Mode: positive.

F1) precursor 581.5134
    313.274	100 C19H37O3+
    325.273	92 C20H37O3+
    314.277	26
    563.515	18
    326.286	16
    187.145	16
    251.235	13
    239.238	12
    564.501	10
    578.674	9
    365.128	9
    282.277	9
    370.270	8
    578.413	8
    327.264	8
    523.385	8
    315.274	7
    191.183	7
    417.267	7
    410.392	7
    329.163	7
    432.335	7
    191.122	7
    464.255	7
    339.284	6
    233.222	6
    231.120	6
    505.508	6
    381.350	6
    578.382	6
    222.234	5
    492.495	5
    312.342	5
    309.896	4
    311.691	4
    579.410	4
Result: Likely formula C36H68O5 ([M+H]+, ion C36H69O5+). Class: Glycerolipids. (p = 0.84). Elutes at 530 s.

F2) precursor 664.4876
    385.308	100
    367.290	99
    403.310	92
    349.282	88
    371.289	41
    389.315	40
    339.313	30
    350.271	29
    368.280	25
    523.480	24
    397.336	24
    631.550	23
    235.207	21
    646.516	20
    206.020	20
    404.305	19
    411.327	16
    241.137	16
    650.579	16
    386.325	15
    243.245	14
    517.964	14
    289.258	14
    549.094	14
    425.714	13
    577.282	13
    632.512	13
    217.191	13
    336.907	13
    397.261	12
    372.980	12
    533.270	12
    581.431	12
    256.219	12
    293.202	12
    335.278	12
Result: Best ion formula, uncertain: C35H71NO8P+. A better scan would help confirm this. Elutes at 398 s.

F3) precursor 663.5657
    523.469	100 C33H63O4+
    349.288	77 C26H37+
    385.307	69 C21H41N2O4+
    371.288	61 C20H39N2O4+
    403.310	45
    367.298	35
    335.270	33 C20H35N2O2+
    339.292	33 C24H37N+•
    524.477	30
    383.323	28
    395.325	27 C23H43N2O3+
    354.271	27
    661.535	22
    336.251	20
    384.324	20
    377.309	18
    378.293	16
    375.162	16
    279.263	15
    649.552	14 C39H73N2O5+ (loss of CH2)
    660.532	14
    235.203	14
    411.358	14 C24H47N2O3+
    400.324	13
    173.090	13
    366.306	13
    507.472	13
    369.305	13
    345.299	13 C20H41O4+
    632.515	13
    308.260	12
    395.362	11 C24H47N2O2+
    389.296	11
    237.220	11
    323.242	11
    348.329	11
Result: Best ion formula, uncertain: C40H75N2O5+. (p = 0.54). Elutes at 482 s.

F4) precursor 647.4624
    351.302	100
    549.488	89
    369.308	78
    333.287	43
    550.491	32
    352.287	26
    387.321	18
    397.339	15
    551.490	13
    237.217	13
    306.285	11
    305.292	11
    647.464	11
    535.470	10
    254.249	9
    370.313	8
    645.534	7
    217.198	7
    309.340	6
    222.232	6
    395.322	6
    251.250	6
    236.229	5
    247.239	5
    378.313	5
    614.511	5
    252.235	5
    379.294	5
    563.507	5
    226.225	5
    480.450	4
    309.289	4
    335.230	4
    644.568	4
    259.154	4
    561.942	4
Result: Likely formula C35H67O8P ([M+H]+, ion C35H68O8P+). Elutes at 580 s.

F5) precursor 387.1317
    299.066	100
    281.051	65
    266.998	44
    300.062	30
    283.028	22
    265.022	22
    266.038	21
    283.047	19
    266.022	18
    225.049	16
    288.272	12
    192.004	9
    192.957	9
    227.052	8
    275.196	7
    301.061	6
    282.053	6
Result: Likely siloxane background ion. (p = 0.95). Elutes at 524 s.

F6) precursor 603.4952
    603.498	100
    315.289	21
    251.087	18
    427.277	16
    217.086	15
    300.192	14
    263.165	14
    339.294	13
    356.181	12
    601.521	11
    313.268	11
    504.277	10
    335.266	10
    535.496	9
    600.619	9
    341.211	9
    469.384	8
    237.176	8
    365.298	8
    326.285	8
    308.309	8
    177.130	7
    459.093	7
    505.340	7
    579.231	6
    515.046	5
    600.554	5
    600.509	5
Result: Composition C36H68NaO5+; not identified further. This ion alone may not settle the call. Elutes at 507 s.

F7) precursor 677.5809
    385.307	100 C21H41N2O4+
    349.286	64 C21H37N2O2+
    367.295	35 C21H39N2O3+
    403.324	35
    377.314	29 C23H41N2O2+
    395.325	25 C23H43N2O3+
    563.503	20 C36H67O4+
    339.297	20
    386.286	18
    396.322	18
    397.339	17
    368.282	16 C24H36N2O+•
    576.504	16
    677.583	13 C41H77N2O5+ (precursor)
    674.555	13
    322.272	12
    645.557	11 C40H73N2O4+ (loss of CH4O)
    411.361	10
    331.269	10
    561.487	9 C36H65O4+
    252.240	9
    535.475	9
    263.234	9
    577.507	8 C39H65N2O+
    350.265	8
    663.579	8
    359.299	8
    321.293	7
    173.093	7 C7H13N2O3+
    235.217	7 C15H27N2+
    404.322	7
    279.263	7
    565.340	6
    575.505	6 C37H67O4+
    378.303	6
    453.214	6
Result: Tentatively CCCCCC=CCC=CCCCCCCCCCC(=O)OC(CCCCCCCC)CCCCCCC(=O)NC(CCCN)C(=O)O or a related isomer (C41H76N2O5, [M+H]+). A better scan would help confirm this. (p = 0.51). Elutes at 611 s.
Possible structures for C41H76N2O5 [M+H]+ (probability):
  CCCCCC=CCC=CCCCCCCCCCC(=O)OC(CCCCCCCC)CCCCCCC(=O)NC(CCCN)C(=O)O 0.22
  CCCCCC=CCC=CCCCCCCCCCC(=O)OC(CCCCCCC)CCCCCCCC(=O)NC(CCCN)C(=O)O (in silico) 0.03
  other 0.75

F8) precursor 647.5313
    351.300	100 C21H39N2O2+
    369.311	61
    352.285	50 C21H38NO3+
    397.343	27
    333.289	26 C21H37N2O+
    387.323	23
    237.221	18 C16H29O+
    647.532	12 C37H72N2NaO5+ (precursor)
    305.298	9
    633.551	9
    265.255	7
    370.299	6
    254.246	6 C16H32NO+
    378.305	5
    334.303	5
    371.330	4
    395.328	4 C23H43N2O3+
    377.317	4
    219.206	3
    306.283	3
    309.294	3
    423.321	3
    534.446	2
    359.300	2
    365.313	2
Result: Likely formula C37H72N2O5 ([M+Na]+, ion C37H72N2NaO5+). Class: Carboxylic acids and derivatives. This ion alone may not settle the call. (p = 0.83). Elutes at 517 s.

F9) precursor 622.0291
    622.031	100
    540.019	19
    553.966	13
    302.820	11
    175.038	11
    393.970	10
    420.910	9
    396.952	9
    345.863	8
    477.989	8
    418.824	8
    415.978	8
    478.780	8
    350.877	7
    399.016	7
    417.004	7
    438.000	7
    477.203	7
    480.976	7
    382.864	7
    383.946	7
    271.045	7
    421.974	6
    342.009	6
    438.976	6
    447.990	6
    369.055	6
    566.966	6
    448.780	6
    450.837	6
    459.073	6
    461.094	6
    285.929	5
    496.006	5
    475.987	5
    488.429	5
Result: Neutral losses: C5H8 to 553.966. No confident formula. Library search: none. Elutes at 155 s.

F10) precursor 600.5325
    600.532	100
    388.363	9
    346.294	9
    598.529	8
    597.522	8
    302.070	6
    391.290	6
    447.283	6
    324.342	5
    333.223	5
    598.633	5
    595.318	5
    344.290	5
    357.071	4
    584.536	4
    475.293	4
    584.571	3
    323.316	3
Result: Composition C37H71NNaO3+; not identified further. This ion alone may not settle the call. Elutes at 630 s.

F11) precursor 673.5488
    673.544	100 C39H74N2NaO5+ (precursor)
    535.470	90
    536.474	39
    395.326	19
    377.314	13 C21H42N2NaO2+
    656.529	12
    559.474	11 C36H63O4+
    671.536	10
    671.370	9
    391.281	9 C22H40NaO4+
    650.446	8
    354.150	8
    369.325	8
    563.467	8 C35H63O5+
    655.545	7
    502.609	7
    294.273	6
    365.211	6
    211.211	6
    397.343	6
    549.490	6
    560.459	6
    177.163	6 C13H21+
    285.237	6
    361.018	6
    239.240	6
    378.347	6
    429.139	6
    370.288	6
    372.288	6 C22H39NNaO2+
    219.206	5 C11H27N2O2+
    624.857	5
    378.295	5
    555.259	5
    669.506	5
    575.527	5
Result: Likely formula C39H74N2O5 ([M+Na]+, ion C39H74N2NaO5+). Class: Carboxylic acids and derivatives. This ion alone may not settle the call. (p = 0.90). Elutes at 481 s.

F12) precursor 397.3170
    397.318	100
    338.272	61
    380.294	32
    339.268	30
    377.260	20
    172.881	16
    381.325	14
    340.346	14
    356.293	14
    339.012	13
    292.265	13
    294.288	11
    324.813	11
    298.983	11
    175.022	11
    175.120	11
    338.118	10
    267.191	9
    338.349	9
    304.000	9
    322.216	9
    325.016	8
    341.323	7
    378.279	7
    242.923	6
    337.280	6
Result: Composition C21H41N4O3+; not identified further. A better scan would help confirm this. Elutes at 344 s.

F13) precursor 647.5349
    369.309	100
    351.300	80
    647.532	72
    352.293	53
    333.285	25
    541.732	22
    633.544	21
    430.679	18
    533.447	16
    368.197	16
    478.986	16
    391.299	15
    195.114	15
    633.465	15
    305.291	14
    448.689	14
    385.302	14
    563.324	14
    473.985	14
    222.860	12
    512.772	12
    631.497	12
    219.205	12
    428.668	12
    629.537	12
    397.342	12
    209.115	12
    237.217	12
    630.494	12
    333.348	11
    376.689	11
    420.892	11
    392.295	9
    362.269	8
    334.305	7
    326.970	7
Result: Best ion formula, uncertain: C39H71N2O5+. Elutes at 427 s.

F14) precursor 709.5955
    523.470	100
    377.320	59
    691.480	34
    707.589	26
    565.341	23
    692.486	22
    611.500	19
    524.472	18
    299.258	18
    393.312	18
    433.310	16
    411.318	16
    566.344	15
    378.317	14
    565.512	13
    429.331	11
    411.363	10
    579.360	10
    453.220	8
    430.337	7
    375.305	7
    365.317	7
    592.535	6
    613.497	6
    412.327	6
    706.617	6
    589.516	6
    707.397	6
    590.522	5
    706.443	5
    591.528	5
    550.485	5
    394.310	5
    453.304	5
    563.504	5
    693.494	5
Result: Best ion formula, uncertain: C46H78NO4+. The selected precursor is its M+1 isotope peak. Elutes at 626 s.

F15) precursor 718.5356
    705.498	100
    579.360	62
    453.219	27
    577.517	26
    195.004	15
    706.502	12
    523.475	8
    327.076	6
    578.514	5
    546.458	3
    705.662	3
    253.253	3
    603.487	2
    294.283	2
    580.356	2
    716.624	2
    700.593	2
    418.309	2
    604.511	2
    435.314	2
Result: Best ion formula, uncertain: C39H77NO8P+. Much of the strong signal is not assigned to this ion. Elutes at 685 s.

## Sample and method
Mass spectrometer: maXis
Run type: blank
Method: C18 reversed phase, ESI, maXis Q-TOF
Dataset: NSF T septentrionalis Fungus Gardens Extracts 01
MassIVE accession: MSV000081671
